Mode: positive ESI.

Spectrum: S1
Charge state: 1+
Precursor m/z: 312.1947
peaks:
74.096; 100.0 = C4H12N+
98.900; 9.7
145.142; 9.2
239.106; 36.5 = C16H15O2+
248.044; 11.8
250.041; 11.3
Ion formula probably C20H26NO2+. This scan alone may not settle the call. It comes off at 575 s. CE 50.
Structure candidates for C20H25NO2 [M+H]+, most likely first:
  0.12 4-(diethylamino)-2,2-diphenylbutanoic acid, CCN(CC)CCC(C(=O)O)(c1ccccc1)c1ccccc1
  0.88 other

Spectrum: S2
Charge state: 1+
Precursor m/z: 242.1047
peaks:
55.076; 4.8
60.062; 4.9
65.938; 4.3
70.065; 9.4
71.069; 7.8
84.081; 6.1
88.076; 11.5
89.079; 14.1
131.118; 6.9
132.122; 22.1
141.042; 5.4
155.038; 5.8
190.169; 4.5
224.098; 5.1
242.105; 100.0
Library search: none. No formula scored well. Small ions: 88.076 C4H10NO+, 84.081 C5H10N+, 70.065 C4H8N+. It comes off at 575 s. CE 50.

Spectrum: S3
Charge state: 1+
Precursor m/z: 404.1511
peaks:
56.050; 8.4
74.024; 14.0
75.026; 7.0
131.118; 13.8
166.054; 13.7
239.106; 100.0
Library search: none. No formula scored well. Small ions: 131.118 C6H15N2O+, 74.024 C2H4NO2+, 56.050 C3H6N+. It comes off at 576 s. CE 50.

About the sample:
Organism: Homo sapiens (uninfected)
Instrument: Thermo Orbitrap Exploris 240
Run details: material: red blood cells; health: uninfected; dose: 41 µM; time: 12 h; chromatography: HILIC; Atlantis Premier BEH Z-HILIC (100 x 2.1mm, 1.7um)
Title: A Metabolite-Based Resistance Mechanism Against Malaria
